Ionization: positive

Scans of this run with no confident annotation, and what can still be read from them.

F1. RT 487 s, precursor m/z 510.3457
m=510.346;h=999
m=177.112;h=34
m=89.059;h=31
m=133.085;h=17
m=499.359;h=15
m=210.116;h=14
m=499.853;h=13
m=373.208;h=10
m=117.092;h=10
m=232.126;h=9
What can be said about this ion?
Tentative composition C25H54NO5P2+. A better scan would help confirm this.

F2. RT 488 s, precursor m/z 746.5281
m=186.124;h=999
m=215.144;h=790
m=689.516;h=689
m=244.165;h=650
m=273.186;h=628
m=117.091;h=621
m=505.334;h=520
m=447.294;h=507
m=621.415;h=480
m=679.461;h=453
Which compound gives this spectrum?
Low-mass fragments fit 117.091 C6H13O2+. Formula: undetermined. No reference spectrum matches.

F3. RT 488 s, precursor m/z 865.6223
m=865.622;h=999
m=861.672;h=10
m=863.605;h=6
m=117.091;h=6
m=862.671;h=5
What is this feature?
Tentative composition C44H90NaO14+. Another ion of the same compound would help confirm this.

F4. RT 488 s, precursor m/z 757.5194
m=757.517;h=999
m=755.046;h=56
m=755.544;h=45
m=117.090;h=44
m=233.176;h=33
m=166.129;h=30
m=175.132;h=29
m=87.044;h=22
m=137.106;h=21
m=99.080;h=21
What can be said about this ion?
Low-mass fragments fit 137.106 C8H13N2+, 87.044 C4H7O2+. Formula: undetermined. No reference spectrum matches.

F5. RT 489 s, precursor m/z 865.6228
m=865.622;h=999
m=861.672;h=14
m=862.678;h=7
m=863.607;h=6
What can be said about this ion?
Tentative composition C44H90NaO14+. Another ion of the same compound would help confirm this.

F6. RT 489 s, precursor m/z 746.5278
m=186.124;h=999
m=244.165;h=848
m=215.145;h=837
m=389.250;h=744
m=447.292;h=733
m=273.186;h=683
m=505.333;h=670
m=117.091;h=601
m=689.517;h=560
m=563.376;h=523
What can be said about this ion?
Formula: undetermined. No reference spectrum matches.

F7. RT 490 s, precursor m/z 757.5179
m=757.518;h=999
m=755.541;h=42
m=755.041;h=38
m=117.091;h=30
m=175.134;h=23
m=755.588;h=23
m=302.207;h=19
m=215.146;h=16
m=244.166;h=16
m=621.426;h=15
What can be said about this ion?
Low-mass fragments fit 117.091 C6H13O2+. Formula: undetermined. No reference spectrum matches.

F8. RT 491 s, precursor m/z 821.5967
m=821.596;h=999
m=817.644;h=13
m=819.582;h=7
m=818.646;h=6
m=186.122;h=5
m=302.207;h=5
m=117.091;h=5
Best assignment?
Tentative composition C42H86NaO13+. Another ion of the same compound would help confirm this.

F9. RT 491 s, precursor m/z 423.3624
m=423.362;h=999 (C30H47O+ precursor)
m=327.268;h=600 (C23H35O+ (loss of C7H12))
m=219.174;h=264 (C15H23O+)
m=339.269;h=223 (C24H35O+ (loss of C6H12))
m=121.101;h=202 (C9H13+)
m=109.101;h=153 (C8H13+)
m=217.194;h=129 (C16H25+)
m=147.115;h=114
m=135.118;h=111
m=95.085;h=110 (C7H11+)
Annotation?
Ion C30H47O+, likely [M+H]+ of C30H46O; structure open. (p = 0.85)

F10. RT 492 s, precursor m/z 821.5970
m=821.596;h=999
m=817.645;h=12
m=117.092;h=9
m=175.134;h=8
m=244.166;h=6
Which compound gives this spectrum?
Tentative composition C42H86NaO13+. Another ion of the same compound would help confirm this.

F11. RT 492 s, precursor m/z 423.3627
m=423.363;h=999 (C30H47O+ precursor)
m=327.267;h=582 (C23H35O+ (loss of C7H12))
m=219.174;h=261 (C15H23O+)
m=339.268;h=166 (C24H35O+ (loss of C6H12))
m=121.101;h=157 (C9H13+)
m=217.195;h=147 (C16H25+)
m=135.117;h=123 (C10H15+)
m=161.132;h=114 (C12H17+)
m=149.131;h=105
m=175.148;h=103 (C13H19+)
What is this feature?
Ion C30H47O+, likely [M+H]+ of C30H46O; structure open. (p = 0.85)

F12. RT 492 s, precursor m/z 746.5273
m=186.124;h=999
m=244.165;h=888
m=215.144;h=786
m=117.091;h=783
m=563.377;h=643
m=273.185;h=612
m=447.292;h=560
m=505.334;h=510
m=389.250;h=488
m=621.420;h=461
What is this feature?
Low-mass fragments fit 117.091 C6H13O2+. Formula: undetermined. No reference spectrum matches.

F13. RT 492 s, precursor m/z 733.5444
m=733.544;h=999 (C38H78NaO11+ precursor)
m=175.132;h=24 (C9H19O3+)
m=233.175;h=21 (C12H25O4+)
m=117.091;h=18 (C6H13O2+)
m=291.216;h=12 (C15H31O5+)
m=108.086;h=12
m=204.154;h=11
m=262.197;h=10
m=166.127;h=9
m=99.080;h=9 (C6H11O+)
What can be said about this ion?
Ion C38H78NaO11+, likely [M+Na]+ of C38H78O11; structure open. Class: Organooxygen compounds. Another ion of the same compound would help confirm this. (p = 0.81)

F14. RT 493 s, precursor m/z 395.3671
m=395.368;h=999 (C29H47+ precursor)
m=145.101;h=170 (C11H13+)
m=159.117;h=150 (C12H15+)
m=133.100;h=91 (C10H13+)
m=81.070;h=87 (C6H9+)
m=173.132;h=87 (C13H17+)
m=147.116;h=73 (C11H15+)
m=131.085;h=55 (C10H11+)
m=121.101;h=43 (C9H13+)
m=95.085;h=41 (C7H11+)
What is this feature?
Tentative composition C29H47+. (p = 0.88).
Candidates, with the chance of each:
- Ikshusterol, CCC(CCC(C)C1CCC2C3C(O)C=C4CC(O)CCC4(C)C3CCC12C)C(C)C as [M+H-2H2O]+, p=19%
- Stigmast-4-ene-3,6-diol, CCC(CCC(C)C1CCC2C3CC(O)C4=CC(O)CCC4(C)C3CCC12C)C(C)C as [M+H-2H2O]+, p=4%
- CCC(CCC(C)C1CCC2C3C=CC4=CC=CCC4(C)C3CCC12C)C(C)C as [M+H]+, p=4%
- other, p=73%

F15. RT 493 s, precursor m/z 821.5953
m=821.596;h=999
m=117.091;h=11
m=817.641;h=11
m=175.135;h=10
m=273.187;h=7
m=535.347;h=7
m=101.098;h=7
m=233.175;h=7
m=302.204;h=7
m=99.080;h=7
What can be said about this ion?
Tentative composition C42H86NaO13+. Another ion of the same compound would help confirm this.
